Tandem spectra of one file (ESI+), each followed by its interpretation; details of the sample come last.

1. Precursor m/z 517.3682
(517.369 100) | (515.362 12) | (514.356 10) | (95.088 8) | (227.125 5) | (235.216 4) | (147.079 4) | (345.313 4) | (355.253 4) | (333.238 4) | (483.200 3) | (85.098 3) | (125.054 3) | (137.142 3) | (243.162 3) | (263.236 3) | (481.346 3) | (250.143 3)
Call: Tentative composition C26H54NaO8+. A better scan would help confirm this. RT 385 s.

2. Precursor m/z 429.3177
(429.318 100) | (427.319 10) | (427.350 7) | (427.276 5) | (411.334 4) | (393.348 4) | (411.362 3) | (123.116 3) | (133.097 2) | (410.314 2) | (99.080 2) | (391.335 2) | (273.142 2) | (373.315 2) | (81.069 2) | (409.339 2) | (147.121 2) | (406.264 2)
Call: Tentative composition C22H46NaO6+. A better scan would help confirm this. RT 385 s.

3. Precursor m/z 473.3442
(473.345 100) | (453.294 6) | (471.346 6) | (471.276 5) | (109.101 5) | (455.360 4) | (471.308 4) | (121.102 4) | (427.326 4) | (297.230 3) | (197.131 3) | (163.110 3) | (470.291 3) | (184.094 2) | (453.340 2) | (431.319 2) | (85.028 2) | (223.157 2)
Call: Tentative composition C24H50NaO7+. A better scan would help confirm this. RT 387 s.

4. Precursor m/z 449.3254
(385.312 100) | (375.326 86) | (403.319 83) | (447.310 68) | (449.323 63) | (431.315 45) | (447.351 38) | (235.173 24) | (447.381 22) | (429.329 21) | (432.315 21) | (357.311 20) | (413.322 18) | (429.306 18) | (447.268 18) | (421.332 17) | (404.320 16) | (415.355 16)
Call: Tentative composition C27H45O5+. RT 388 s.

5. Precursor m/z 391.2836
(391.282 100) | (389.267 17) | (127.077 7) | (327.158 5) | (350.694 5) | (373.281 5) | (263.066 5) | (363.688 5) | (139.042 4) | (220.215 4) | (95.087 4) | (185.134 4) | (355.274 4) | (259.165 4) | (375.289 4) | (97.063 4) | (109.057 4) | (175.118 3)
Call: Tentative composition C24H39O4+. RT 388 s.

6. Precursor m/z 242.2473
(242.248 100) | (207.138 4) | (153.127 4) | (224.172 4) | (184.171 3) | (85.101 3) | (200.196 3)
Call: Tentative composition C15H32NO+. A better scan would help confirm this. RT 391 s.

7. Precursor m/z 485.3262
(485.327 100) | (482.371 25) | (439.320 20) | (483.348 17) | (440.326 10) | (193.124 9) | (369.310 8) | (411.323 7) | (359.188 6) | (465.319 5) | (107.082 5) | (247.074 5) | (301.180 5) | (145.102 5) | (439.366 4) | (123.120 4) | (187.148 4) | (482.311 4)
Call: C30H45O5+; most likely C30H44O5 as [M+H]+. No structure assigned. RT 393 s.

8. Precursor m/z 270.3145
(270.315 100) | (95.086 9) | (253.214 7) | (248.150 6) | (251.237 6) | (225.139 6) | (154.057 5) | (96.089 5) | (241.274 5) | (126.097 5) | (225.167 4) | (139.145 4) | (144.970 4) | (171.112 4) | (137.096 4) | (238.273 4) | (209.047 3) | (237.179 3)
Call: Tentative composition C18H40N+. A better scan would help confirm this. RT 394 s.

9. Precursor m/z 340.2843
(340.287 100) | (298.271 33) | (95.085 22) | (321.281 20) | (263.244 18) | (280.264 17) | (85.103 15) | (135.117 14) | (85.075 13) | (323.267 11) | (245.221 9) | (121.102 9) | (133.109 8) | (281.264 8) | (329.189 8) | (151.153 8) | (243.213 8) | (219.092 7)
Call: Fragments with one fitting formula: 135.117 C10H15+, 95.085 C7H11+. RT 394 s.

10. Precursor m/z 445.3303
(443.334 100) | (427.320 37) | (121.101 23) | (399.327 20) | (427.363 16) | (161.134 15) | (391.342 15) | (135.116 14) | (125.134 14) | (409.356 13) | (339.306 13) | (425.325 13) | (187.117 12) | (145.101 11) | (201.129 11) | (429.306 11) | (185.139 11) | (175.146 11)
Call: Tentative composition C28H45O4+. RT 398 s.

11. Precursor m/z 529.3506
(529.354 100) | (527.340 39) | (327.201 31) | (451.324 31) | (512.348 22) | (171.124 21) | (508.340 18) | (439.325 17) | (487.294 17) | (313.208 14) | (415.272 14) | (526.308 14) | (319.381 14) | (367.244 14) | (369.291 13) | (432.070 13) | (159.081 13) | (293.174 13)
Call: Tentative composition C32H49O6+. A better scan would help confirm this. RT 399 s.

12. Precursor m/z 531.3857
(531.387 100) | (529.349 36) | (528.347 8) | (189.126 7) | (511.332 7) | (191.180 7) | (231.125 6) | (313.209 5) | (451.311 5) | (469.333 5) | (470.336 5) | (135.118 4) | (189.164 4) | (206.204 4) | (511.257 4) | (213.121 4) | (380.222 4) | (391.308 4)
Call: Tentative composition C27H56NaO8+. A better scan would help confirm this. RT 400 s.

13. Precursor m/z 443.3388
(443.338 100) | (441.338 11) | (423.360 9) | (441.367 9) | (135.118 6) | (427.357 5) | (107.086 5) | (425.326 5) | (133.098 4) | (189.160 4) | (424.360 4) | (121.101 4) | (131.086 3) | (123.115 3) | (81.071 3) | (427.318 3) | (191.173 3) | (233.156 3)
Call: Fragments with one fitting formula: 131.086 C10H11+, 121.101 C9H13+. RT 401 s.

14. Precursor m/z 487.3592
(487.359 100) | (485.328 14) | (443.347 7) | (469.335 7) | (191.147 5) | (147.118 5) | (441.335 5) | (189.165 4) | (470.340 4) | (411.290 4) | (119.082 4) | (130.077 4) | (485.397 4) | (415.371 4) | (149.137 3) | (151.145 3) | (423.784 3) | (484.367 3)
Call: Tentative composition C25H52NaO7+. A better scan would help confirm this. RT 401 s.

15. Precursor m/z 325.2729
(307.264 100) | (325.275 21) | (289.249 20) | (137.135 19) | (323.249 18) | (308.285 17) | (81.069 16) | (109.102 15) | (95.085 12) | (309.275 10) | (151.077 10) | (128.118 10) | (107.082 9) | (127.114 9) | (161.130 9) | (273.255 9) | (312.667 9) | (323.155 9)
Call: Composition C20H37O3+; not identified further. RT 403 s.

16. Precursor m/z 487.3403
(469.332 100) C30H45O4+ loss of H2O | (470.332 37) | (485.325 33) | (423.327 19) | (377.203 10) | (427.320 9) C28H43O3+ loss of C2H4O2 | (381.309 9) | (187.108 9) | (285.187 8) | (193.124 8) | (331.186 7) | (484.337 7) | (149.136 7) | (97.102 7) | (441.344 6) | (217.160 6) | (413.200 6) | (449.311 6)
Call: Tentative composition C30H47O5+. (p = 0.87). RT 405 s.
Chance of each structure for C30H46O5 [M+H]+: Quillaic acid, CC1(C)CCC2(C(=O)O)C(O)CC3(C)C(=CCC4C5(C)CCC(O)C(C)(C=O)C5CCC43C)C2C1 0.15 | actinidic acid, C=C1CCC2(C(=O)O)CCC3(C)C(=CCC4C5(C)CC(O)C(O)C(C)(CO)C5CCC43C)C2C1C 0.06 | other 0.79

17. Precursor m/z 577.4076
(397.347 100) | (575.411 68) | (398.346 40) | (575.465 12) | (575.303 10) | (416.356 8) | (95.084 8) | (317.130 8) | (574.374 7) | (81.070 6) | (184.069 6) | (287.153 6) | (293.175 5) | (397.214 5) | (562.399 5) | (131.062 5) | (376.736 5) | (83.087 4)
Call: Tentative composition C34H57O7+. A better scan would help confirm this. RT 407 s.

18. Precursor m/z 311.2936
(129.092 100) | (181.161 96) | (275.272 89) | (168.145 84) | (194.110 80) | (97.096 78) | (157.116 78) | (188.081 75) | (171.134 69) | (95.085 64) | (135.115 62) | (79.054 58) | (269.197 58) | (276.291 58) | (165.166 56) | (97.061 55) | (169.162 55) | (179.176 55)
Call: Tentative composition C20H39O2+. A better scan would help confirm this. RT 409 s.

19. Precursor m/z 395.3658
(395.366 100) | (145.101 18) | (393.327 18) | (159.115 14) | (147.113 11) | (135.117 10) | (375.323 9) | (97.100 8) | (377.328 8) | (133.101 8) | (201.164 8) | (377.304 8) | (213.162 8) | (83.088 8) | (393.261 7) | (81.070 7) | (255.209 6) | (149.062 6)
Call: Tentative composition C29H47+. A better scan would help confirm this. RT 410 s.

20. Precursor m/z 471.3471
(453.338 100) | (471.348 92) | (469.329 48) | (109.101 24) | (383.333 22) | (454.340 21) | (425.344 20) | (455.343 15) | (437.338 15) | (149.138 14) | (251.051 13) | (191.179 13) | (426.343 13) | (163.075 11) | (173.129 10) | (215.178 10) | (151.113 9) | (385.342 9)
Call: Composition C30H47O4+; not identified further. RT 413 s.

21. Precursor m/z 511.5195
(256.262 100) C16H34NO+ | (509.324 17) | (257.266 13) | (397.270 7) | (509.377 6) | (274.278 6) | (493.325 4) | (399.246 4) | (95.092 3) | (119.074 3) | (509.268 3) | (146.058 3) | (99.040 3) | (165.071 3) | (238.227 3) | (239.093 3) | (498.355 3) | (508.368 3)
Call: Tentative composition C32H67N2O2+. (p = 0.62). RT 414 s.

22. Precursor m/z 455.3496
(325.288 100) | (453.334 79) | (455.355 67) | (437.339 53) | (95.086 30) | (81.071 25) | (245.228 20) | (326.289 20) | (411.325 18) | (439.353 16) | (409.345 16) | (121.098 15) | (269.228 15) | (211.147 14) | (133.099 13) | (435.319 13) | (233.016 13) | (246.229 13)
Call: Neutral losses: H2O to 437.339, CH2O2 to 409.345. Fragments with one fitting formula: 95.086 C7H11+. Tentative formulas, best first: C28H48NaO3+ (59% of fragment height). RT 415 s.

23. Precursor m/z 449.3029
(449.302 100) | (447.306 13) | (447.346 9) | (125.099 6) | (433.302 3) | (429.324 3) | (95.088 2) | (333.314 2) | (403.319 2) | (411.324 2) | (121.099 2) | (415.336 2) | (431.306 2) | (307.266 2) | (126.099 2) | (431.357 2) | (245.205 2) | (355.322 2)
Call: Tentative composition C28H42NaO3+. This ion alone may not settle the call. RT 417 s.

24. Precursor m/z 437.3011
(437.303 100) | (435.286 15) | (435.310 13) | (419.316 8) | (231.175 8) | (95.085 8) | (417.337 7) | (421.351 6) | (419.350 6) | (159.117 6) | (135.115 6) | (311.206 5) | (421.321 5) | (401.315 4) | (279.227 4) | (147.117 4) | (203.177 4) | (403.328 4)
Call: Fragments with one fitting formula: 147.117 C11H15+, 95.085 C7H11+. RT 417 s.

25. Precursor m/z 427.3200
(427.320 100) precursor | (381.316 35) C27H41O+ loss of CH2O2 | (382.319 8) | (425.304 7) | (273.219 4) | (243.174 3) C17H23O+ loss of C11H20O2 | (353.285 3) | (161.095 3) C11H13O+ | (135.082 3) | (311.269 3) | (409.305 2) | (145.103 2) | (175.114 2) | (135.115 2) | (259.205 2) C18H27O+ loss of C10H16O2 | (149.132 2) C11H17+ | (383.327 2) | (407.335 2)
Call: C28H43O3+; most likely C28H42O3 as [M+H]+. No structure assigned. (p = 0.73). RT 419 s.
